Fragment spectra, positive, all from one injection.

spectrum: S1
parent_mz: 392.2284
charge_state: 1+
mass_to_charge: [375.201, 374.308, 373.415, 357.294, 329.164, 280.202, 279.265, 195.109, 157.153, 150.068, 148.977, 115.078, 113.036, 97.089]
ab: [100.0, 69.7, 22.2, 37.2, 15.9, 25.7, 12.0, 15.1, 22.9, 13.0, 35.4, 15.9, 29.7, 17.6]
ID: Tentative composition C18H34NO8+. This scan alone may not settle the call. Retention 559 s.

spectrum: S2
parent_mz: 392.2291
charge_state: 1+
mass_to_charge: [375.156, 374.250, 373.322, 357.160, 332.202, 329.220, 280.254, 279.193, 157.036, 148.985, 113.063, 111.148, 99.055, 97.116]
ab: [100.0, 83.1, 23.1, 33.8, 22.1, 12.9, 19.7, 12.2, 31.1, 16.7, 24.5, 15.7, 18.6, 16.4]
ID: Tentative composition C18H34NO8+. This scan alone may not settle the call. Retention 421 s.

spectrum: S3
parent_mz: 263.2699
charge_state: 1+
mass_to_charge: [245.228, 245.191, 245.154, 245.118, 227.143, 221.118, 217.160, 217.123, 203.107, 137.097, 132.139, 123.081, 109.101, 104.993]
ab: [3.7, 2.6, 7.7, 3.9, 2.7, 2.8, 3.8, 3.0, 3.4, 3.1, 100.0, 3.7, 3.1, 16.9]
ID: Tentative composition C14H35N2O2+. Estimated probability 0.74. Retention 457 s.
Annotated peaks: 132.139 C7H18NO+

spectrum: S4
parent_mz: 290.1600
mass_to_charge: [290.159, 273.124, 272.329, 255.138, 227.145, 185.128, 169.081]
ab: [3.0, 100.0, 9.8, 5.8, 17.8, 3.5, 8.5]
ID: Ion formula C13H24NO6+; adduct and structure open. This scan alone may not settle the call. Much of the strong signal is not assigned to this ion. Retention 345 s.

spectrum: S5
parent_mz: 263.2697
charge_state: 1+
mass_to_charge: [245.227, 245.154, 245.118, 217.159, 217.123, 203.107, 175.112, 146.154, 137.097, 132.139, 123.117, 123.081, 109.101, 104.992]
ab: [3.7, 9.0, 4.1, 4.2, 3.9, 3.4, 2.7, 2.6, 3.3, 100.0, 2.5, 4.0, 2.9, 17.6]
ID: Tentative composition C14H35N2O2+. Estimated probability 0.74. Retention 521 s.
Annotated peaks: 132.139 C7H18NO+

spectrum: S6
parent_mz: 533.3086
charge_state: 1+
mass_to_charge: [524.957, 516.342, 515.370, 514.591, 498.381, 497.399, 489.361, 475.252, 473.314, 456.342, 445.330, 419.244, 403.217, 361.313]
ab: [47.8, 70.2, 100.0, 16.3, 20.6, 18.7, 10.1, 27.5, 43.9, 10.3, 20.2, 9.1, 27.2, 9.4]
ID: Tentative composition C30H45O8+. This scan alone may not settle the call. Retention 370 s.

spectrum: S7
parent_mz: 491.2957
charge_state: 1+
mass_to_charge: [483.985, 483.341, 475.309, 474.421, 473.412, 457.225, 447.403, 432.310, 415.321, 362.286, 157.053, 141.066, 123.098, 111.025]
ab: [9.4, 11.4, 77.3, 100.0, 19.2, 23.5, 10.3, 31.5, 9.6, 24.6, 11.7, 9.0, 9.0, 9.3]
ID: Not annotated. Retention 578 s.

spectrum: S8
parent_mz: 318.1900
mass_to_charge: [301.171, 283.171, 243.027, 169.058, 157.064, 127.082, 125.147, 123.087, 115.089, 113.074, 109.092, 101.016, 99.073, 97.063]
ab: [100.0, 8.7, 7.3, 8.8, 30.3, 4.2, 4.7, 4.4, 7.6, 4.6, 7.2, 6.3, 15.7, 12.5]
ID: Ion formula C15H28NO6+; adduct and structure open. This scan alone may not settle the call. Much of the strong signal is not assigned to this ion. Retention 375 s.

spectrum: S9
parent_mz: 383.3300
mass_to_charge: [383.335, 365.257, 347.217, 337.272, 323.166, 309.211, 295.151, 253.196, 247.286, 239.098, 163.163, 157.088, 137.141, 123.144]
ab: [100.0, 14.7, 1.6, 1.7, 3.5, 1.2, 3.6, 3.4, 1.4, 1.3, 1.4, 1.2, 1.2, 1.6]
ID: Tentative composition C27H43O+. This scan alone may not settle the call. Retention 695 s.

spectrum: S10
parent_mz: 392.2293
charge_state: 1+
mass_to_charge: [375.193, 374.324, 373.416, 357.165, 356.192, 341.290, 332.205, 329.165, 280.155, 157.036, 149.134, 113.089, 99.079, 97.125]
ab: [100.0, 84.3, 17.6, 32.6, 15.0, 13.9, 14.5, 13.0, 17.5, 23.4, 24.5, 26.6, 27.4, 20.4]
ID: Tentative composition C18H34NO8+. This scan alone may not settle the call. Retention 388 s.

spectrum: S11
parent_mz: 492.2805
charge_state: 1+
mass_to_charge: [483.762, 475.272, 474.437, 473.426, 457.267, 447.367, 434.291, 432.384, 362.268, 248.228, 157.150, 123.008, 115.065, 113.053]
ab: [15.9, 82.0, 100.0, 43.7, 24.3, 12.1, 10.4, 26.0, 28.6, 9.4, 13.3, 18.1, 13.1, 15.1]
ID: Ion formula C23H42NO10+; adduct and structure open. This scan alone may not settle the call. Retention 365 s.

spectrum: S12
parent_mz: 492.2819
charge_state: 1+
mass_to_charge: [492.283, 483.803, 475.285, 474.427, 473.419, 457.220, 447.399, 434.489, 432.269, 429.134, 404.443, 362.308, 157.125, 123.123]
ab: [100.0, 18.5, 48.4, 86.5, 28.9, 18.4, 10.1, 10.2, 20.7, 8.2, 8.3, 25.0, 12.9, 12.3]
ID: Ion formula C23H42NO10+; adduct and structure open. This scan alone may not settle the call. Retention 422 s.

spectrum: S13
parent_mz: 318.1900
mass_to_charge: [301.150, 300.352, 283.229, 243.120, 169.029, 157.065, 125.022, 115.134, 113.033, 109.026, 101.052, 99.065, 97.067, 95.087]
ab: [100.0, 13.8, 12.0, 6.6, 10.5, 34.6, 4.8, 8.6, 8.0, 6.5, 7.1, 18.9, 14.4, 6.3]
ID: Ion formula C15H28NO6+; adduct and structure open. This scan alone may not settle the call. Retention 536 s.

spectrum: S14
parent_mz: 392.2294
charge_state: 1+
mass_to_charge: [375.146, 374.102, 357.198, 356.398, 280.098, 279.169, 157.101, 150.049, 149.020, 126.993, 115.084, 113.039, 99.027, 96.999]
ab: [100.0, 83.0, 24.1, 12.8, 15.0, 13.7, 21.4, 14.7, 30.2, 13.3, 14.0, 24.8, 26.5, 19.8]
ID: Tentative composition C18H34NO8+. This scan alone may not settle the call. Much of the strong signal is not assigned to this ion. Retention 484 s.

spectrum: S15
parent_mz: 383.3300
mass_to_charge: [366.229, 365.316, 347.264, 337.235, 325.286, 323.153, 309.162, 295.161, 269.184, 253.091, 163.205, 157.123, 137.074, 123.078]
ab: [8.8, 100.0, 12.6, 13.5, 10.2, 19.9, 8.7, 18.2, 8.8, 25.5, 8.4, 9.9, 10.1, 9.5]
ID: Ranked ion formulas (unconfirmed): C22H43N2O3+ (score 0.45, explains 42%). Retention 494 s.

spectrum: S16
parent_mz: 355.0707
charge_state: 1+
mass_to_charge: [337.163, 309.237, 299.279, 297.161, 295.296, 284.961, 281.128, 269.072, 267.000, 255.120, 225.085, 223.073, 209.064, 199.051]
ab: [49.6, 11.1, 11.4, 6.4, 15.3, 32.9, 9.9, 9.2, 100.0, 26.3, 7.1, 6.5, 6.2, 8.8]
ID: Reads as siloxane background ion. This scan alone may not settle the call. Estimated probability 0.93. Retention 711 s.

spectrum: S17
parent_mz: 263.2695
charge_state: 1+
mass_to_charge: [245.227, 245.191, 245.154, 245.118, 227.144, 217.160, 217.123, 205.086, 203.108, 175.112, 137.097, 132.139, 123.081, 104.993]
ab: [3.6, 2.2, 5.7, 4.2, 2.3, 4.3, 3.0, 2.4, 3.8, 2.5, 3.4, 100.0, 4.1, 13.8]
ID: Tentative composition C14H35N2O2+. Estimated probability 0.74. Retention 557 s.
Annotated peaks: 132.139 C7H18NO+

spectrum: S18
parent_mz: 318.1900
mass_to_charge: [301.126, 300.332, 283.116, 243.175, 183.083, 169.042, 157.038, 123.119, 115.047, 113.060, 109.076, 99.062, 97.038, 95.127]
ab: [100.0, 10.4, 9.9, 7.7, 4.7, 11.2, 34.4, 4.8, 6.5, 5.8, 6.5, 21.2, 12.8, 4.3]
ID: Ion formula C15H28NO6+; adduct and structure open. This scan alone may not settle the call. Much of the strong signal is not assigned to this ion. Retention 489 s.

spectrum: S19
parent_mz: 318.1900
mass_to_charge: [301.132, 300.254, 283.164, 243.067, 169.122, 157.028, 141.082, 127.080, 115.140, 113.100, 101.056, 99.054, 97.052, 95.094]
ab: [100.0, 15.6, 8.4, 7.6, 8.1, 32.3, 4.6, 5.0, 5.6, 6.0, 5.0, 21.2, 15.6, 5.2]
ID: Ion formula C15H28NO6+; adduct and structure open. This scan alone may not settle the call. Much of the strong signal is not assigned to this ion. Retention 683 s.

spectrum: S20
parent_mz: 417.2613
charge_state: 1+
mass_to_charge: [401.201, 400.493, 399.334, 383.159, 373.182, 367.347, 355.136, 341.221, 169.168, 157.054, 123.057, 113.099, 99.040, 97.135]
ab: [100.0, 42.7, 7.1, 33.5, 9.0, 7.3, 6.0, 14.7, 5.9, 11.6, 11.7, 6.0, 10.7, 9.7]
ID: Tentative composition C18H42O8P+. Another ion of the same compound would help confirm this. Much of the strong signal is not assigned to this ion. Retention 381 s.

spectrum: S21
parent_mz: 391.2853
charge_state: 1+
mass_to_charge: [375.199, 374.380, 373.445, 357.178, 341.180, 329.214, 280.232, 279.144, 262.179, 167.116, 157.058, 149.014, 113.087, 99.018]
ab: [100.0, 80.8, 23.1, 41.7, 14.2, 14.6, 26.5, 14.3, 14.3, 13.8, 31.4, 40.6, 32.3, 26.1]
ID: Ion formula C24H39O4+; adduct and structure open. This scan alone may not settle the call. Much of the strong signal is not assigned to this ion. Retention 504 s.

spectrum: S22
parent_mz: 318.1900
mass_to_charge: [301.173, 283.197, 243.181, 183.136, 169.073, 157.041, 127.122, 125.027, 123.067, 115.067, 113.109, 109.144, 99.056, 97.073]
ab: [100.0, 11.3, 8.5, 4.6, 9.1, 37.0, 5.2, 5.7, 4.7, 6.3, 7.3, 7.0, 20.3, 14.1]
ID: Ion formula C15H28NO6+; adduct and structure open. This scan alone may not settle the call. Much of the strong signal is not assigned to this ion. Retention 656 s.

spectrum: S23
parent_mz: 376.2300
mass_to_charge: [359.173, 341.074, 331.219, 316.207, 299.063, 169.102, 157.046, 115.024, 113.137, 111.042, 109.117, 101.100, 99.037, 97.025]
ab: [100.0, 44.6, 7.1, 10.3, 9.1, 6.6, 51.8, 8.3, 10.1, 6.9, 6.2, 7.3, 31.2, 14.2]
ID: Precursor loses C2H4O2 to 316.207. By mass alone: 169.102 C13H13+. Retention 633 s.

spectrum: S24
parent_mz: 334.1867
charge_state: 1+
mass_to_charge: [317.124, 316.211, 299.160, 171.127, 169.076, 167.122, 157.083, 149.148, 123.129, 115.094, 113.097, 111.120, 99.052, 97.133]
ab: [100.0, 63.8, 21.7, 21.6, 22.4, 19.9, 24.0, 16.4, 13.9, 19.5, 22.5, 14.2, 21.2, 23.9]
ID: By mass alone: 113.097 C7H13O+. Retention 511 s.

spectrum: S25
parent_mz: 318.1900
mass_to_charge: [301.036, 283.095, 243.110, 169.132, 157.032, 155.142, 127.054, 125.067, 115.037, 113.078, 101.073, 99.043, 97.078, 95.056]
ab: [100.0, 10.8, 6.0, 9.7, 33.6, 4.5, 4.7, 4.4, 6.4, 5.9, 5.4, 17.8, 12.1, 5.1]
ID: Ion formula C15H28NO6+; adduct and structure open. This scan alone may not settle the call. Much of the strong signal is not assigned to this ion. Retention 348 s.

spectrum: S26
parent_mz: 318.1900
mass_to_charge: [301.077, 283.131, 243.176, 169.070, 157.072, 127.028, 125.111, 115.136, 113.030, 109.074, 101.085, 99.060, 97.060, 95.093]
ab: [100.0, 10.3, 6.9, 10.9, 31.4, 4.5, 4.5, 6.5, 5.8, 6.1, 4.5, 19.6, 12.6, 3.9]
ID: Ion formula C15H28NO6+; adduct and structure open. This scan alone may not settle the call. Much of the strong signal is not assigned to this ion. Retention 600 s.

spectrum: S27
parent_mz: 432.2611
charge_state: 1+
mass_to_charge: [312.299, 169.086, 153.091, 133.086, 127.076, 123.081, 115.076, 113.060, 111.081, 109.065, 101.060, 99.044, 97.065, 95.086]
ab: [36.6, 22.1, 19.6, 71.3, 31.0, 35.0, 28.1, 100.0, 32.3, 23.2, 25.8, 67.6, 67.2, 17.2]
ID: Ranked ion formulas (unconfirmed): C21H38NO8+ (score 0.40, explains 95%). By mass alone: 95.086 C7H11+. Retention 393 s.

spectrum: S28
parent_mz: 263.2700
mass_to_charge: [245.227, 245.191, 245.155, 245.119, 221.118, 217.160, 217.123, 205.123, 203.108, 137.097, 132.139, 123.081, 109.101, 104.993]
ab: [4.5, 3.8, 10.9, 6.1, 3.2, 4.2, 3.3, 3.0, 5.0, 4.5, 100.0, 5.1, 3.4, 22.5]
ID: Tentative composition C14H35N2O2+. Estimated probability 0.74. Retention 401 s.
Annotated peaks: 132.139 C7H18NO+

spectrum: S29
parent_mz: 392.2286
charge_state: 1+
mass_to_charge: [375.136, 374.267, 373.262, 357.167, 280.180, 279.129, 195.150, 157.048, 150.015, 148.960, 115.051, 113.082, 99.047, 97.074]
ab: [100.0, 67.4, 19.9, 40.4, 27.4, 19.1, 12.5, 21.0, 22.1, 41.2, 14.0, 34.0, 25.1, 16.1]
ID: No annotation. Retention 597 s.

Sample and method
Acquired on: LTQ Velos ETD
Run type: blank
Method: LC-MS/MS lipidomics positive mode
Data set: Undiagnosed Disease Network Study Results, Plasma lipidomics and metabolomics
